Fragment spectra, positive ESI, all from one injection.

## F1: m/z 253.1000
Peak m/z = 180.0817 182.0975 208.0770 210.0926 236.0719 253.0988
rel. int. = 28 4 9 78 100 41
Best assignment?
Tentative formulas, best first: C12H14FN2O3+ (score 0.22, explains 75%). Elutes at 2.6 min.

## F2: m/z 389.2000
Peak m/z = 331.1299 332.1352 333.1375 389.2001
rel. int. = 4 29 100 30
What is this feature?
Mass differences fit C4H8 to 333.1375. Tentative formulas, best first: C22H30ClN2O2+ (score 0.10, explains 47%). Elutes at 4.5 min.

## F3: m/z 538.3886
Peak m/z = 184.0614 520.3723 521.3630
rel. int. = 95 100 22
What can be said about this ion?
Tentative composition C27H57NO7P+. Elutes at 9.6 min.
Peak formulas, by exact mass: 521.3630: C27H54O7P+ loss of NH3; 184.0614: C8H10NO4+

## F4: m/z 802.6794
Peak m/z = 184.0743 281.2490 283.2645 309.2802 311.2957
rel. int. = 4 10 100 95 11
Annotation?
Tentative composition C46H92NO9+. Elutes at 22.0 min.
Chance of each structure for C46H88O9 [M+NH4]+: CCCCCCCCC=CCCCCCCCC(=O)OCCOCCOCCOCCOCCOCCOC(=O)CCCCCCCCCCCCCCC (in silico) 0.19; none of these 0.81
Peak formulas, by exact mass: 311.2957: C20H39O2+; 309.2802: C20H37O2+; 283.2645: C18H35O2+; 281.2490: C18H33O2+

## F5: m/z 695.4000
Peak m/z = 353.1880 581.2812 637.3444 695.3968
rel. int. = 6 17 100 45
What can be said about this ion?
Tentative formulas, best first: C32H59N2O14+ (score 0.09, explains 94%). Elutes at 9.2 min.

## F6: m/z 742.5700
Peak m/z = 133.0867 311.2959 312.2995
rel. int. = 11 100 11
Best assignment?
Tentatively CCCCCCCCCCCCCCCCCC(=O)OCCOCCOCCOCCOCCOCCOCCOCCOCCOCCO or a related isomer (C38H76O12, [M+NH4]+). Elutes at 10.3 min.
Chance of each structure for C38H76O12 [M+NH4]+: CCCCCCCCCCCCCCCCCC(=O)OCCOCCOCCOCCOCCOCCOCCOCCOCCOCCO 0.69; none of these 0.31
Peak formulas, by exact mass: 311.2959: C20H39O2+; 133.0867: C6H13O3+

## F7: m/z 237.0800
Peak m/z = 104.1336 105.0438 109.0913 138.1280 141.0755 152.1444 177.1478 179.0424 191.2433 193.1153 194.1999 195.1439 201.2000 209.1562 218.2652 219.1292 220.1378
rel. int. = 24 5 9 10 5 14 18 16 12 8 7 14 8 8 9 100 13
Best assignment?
Unassigned. Elutes at 16.5 min.

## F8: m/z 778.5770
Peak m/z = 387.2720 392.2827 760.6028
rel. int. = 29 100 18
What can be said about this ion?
Tentative composition C45H81NO7P+. Elutes at 22.3 min.
Peak formulas, by exact mass: 392.2827: C23H38NO4+

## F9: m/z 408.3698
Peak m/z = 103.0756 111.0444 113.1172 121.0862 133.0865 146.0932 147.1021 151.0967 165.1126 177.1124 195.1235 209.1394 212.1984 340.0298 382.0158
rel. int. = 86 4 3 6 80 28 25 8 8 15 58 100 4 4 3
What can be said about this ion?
Small ions: 147.1021 C7H15O3+, 146.0932 C5H12N3O2+, 133.0865 C6H13O3+, 121.0862 C5H13O3+, 103.0756 C5H11O2+. Commonly read as 133.0865 (polyethylene glycol unit), though other structures fit. Elutes at 8.9 min.

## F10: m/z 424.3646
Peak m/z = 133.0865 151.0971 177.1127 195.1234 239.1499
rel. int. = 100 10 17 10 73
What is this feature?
Likely Laureth-5, CCCCCCCCCCCCOCCOCCOCCOCCOCCO or a close isomer (C22H46O6, [M+NH4]+). Class: Organooxygen compounds. Elutes at 7.2 min.
Chance of each structure for C22H46O6 [M+NH4]+: Laureth-5, CCCCCCCCCCCCOCCOCCOCCOCCOCCO 0.44; CCCCCCCCCCC(C)OCCOCCOCCOCCOCCO 0.17; CCCCCCCCCC(CC)OCCOCCOCCOCCOCCO 0.04; CCCCCCCC(CCCC)OCCOCCOCCOCCOCCO 0.03; none of these 0.32
Peak formulas, by exact mass: 239.1499: C10H23O6+; 195.1234: C8H19O5+; 151.0971: C6H15O4+

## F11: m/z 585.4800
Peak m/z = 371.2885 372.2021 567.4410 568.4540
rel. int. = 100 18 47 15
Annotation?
Tentative composition C30H66NO9+. What was isolated is the M+1 isotope of that ion. Elutes at 8.2 min.

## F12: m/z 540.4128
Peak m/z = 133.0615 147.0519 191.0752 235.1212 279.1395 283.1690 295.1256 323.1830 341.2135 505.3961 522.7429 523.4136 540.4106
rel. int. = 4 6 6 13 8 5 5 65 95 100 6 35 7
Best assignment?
Ion formula C27H58NO9+; adduct and structure open. A better scan would help confirm this. Much of the strong signal is not assigned to this ion. Elutes at 7.5 min.

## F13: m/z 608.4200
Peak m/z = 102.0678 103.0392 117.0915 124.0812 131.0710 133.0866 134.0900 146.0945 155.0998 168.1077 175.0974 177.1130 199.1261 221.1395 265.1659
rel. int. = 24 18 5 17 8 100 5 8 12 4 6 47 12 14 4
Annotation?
Small ions: 133.0866 C6H13O3+, 131.0710 C6H11O3+, 117.0915 C6H13O2+, 103.0392 C4H7O3+. Commonly read as 133.0866 (polyethylene glycol unit), though other structures fit. Elutes at 5.4 min.

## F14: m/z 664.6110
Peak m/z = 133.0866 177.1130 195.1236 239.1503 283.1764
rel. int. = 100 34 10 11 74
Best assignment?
Tentative composition C38H82NO7+. Elutes at 19.4 min.
Chance of each structure for C38H78O7 [M+NH4]+: CCCCCCCCCCCCCCCCCCCCCCCCCCOCCOCCOCCOCCOCCOCCO (in silico) 0.19; none of these 0.81
Peak formulas, by exact mass: 283.1764: C12H27O7+; 239.1503: C10H23O6+; 195.1236: C8H19O5+

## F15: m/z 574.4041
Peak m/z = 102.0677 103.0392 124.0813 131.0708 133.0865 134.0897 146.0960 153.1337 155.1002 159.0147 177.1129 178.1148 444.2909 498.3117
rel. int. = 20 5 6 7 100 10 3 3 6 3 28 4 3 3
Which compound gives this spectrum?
Small ions: 133.0865 C6H13O3+, 131.0708 C6H11O3+. Commonly read as 133.0865 (polyethylene glycol unit), though other structures fit. Elutes at 5.9 min.

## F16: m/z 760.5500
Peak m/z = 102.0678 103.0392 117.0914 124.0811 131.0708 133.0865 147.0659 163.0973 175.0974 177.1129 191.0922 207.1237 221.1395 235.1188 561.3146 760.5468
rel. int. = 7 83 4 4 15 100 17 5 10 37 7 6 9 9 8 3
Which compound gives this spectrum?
Small ions: 163.0973 C7H15O4+, 147.0659 C6H11O4+, 133.0865 C6H13O3+, 131.0708 C6H11O3+, 103.0392 C4H7O3+. Commonly read as 133.0865 (polyethylene glycol unit), though other structures fit. Elutes at 5.7 min.

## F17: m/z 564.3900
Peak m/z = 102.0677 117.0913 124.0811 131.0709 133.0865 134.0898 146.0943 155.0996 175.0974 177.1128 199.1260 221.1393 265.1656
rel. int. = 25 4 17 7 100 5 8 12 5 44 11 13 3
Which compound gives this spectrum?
Small ions: 133.0865 C6H13O3+, 131.0709 C6H11O3+. Commonly read as 133.0865 (polyethylene glycol unit), though other structures fit. Elutes at 5.5 min.

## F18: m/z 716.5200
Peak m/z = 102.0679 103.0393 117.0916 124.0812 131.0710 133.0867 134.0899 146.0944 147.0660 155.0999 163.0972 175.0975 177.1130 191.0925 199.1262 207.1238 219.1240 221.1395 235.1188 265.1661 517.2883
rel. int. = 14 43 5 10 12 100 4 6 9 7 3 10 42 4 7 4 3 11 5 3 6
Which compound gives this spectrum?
Small ions: 147.0660 C6H11O4+, 133.0867 C6H13O3+, 131.0710 C6H11O3+, 103.0393 C4H7O3+. Commonly read as 133.0867 (polyethylene glycol unit), though other structures fit. Elutes at 5.7 min.

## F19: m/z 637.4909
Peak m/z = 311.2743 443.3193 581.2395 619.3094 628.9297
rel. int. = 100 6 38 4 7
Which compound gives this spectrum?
Tentatively CCCCCCCCCCCCCCCCCC(=O)OCCOCCOCCOCCOCCOCCOCCOCCO or a related isomer (C34H68O10, [M+H]+). A better scan would help confirm this. Elutes at 10.8 min.
Chance of each structure for C34H68O10 [M+H]+: CCCCCCCCCCCCCCCCCC(=O)OCCOCCOCCOCCOCCOCCOCCOCCO 0.51; CC(C)CCCCCCCCCCCCCCC(=O)OCCOCCOCCOCCOCCOCCOCCOCCO 0.04; none of these 0.45
Peak formulas, by exact mass: 311.2743: C23H35+

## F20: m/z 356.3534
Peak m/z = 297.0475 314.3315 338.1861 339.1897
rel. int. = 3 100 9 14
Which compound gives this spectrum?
Ion formula C22H46NO2+; adduct and structure open. Much of the strong signal is not assigned to this ion. Elutes at 16.8 min.

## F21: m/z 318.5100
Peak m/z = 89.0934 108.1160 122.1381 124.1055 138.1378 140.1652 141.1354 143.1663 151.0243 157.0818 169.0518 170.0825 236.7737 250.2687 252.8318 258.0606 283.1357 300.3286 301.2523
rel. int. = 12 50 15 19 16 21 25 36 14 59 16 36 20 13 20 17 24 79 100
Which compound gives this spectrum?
Unassigned. Elutes at 11.4 min.

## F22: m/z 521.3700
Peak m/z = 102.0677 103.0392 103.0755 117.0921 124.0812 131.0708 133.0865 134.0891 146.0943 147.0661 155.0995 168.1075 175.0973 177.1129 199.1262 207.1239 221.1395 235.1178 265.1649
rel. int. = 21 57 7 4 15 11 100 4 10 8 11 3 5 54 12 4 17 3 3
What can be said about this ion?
Tentative formulas, best first: C27H53O9+ (score 0.66, explains 80%). The first would be C27H52O9 as [M+H]+. Under C27H53O9+: peaks explained: 221.1395 C10H21O5+, 177.1129 C8H17O4+, 175.0973 C8H15O4+, 147.0661 C6H11O4+, 133.0865 C6H13O3+, 131.0708 C6H11O3+, 103.0755 C5H11O2+, 103.0392 C4H7O3+. Elutes at 5.7 min.

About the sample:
Acquired on: LTQ Velos ETD
Run type: pooled QC
Method: LC-MS/MS lipidomics, positive mode
Dataset: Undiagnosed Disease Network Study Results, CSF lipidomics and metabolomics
Tags: metabolomics, lipidomics, rare disease, cerebrospinal fluid, undiagnosed diseases
